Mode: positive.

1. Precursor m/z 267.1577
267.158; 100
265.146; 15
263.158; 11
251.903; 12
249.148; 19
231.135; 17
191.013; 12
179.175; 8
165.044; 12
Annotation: Tentative composition C15H23O4+. A better scan would help confirm this. It comes off at 9.3 min.

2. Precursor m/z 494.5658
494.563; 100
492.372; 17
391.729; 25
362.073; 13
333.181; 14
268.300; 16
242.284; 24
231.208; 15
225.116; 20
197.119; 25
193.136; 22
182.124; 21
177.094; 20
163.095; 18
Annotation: Tentative composition C34H72N+. A better scan would help confirm this. It comes off at 8.7 min.

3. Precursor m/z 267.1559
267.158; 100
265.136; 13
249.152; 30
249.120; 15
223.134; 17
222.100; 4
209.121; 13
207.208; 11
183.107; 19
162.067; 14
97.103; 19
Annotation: Tentative composition C15H23O4+. A better scan would help confirm this. It comes off at 9.3 min.

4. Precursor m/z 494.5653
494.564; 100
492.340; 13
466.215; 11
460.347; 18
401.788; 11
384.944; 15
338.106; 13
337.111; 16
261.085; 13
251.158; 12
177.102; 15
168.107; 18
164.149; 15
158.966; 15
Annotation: Tentative composition C34H72N+. A better scan would help confirm this. Much of the strong signal is not assigned to this ion. It comes off at 8.2 min.

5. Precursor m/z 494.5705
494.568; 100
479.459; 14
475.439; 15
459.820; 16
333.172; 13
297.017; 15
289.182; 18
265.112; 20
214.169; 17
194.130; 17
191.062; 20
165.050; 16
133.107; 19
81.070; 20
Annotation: Tentative composition C34H72N+. A better scan would help confirm this. Much of the strong signal is not assigned to this ion. It comes off at 8.7 min.

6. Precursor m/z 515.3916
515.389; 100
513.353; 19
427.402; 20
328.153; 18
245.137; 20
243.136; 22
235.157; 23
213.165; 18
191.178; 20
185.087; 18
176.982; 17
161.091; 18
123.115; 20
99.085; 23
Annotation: Tentative composition C27H56NaO7+. This ion alone may not settle the call. Much of the strong signal is not assigned to this ion. It comes off at 7.7 min.

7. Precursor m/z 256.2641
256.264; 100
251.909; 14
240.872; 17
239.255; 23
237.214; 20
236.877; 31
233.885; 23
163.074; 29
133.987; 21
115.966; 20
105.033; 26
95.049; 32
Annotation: Tentative composition C16H34NO+. A better scan would help confirm this. It comes off at 7.9 min.

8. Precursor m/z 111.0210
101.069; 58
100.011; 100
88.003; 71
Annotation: Tentative composition C2H8O3P+. A better scan would help confirm this. Much of the strong signal is not assigned to this ion. It comes off at 8.1 min.

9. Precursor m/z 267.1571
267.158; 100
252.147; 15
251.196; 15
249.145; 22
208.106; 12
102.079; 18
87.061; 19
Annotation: Tentative composition C15H23O4+. A better scan would help confirm this. It comes off at 9.2 min.

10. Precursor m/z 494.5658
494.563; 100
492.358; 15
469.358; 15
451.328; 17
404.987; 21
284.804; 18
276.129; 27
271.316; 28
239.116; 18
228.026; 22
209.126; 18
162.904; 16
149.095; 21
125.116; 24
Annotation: Tentative composition C34H72N+. A better scan would help confirm this. Much of the strong signal is not assigned to this ion. It comes off at 8.6 min.

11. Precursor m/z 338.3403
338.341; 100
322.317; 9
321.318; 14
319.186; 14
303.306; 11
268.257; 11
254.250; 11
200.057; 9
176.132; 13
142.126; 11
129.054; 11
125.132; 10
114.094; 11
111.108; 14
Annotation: Tentative composition C22H44NO+. It comes off at 8.4 min.

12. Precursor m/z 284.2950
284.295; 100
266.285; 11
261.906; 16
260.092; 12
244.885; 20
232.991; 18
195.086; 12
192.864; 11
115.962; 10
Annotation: Tentative composition C18H38NO+. It comes off at 8.4 min.

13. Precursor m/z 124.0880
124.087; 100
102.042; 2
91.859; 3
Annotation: Tentative composition C6H10N3+. A better scan would help confirm this. It comes off at 9.2 min.

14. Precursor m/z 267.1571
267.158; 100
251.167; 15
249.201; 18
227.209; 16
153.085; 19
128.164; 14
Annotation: Tentative composition C15H23O4+. A better scan would help confirm this. It comes off at 9.4 min.

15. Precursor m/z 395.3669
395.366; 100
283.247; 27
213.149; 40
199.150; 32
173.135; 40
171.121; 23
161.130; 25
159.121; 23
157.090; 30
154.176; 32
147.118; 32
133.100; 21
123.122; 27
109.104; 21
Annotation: Tentative composition C29H47+. A better scan would help confirm this. Much of the strong signal is not assigned to this ion. It comes off at 8.4 min.

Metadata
Mass spectrometer: maXis
Study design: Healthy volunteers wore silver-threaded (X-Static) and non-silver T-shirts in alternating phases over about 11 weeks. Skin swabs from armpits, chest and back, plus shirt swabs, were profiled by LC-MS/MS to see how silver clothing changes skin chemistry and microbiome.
This injection: run type: blank; method: reverse phase C18, positive ESI, Maxis Impact II
Project: Lululemon clothes study
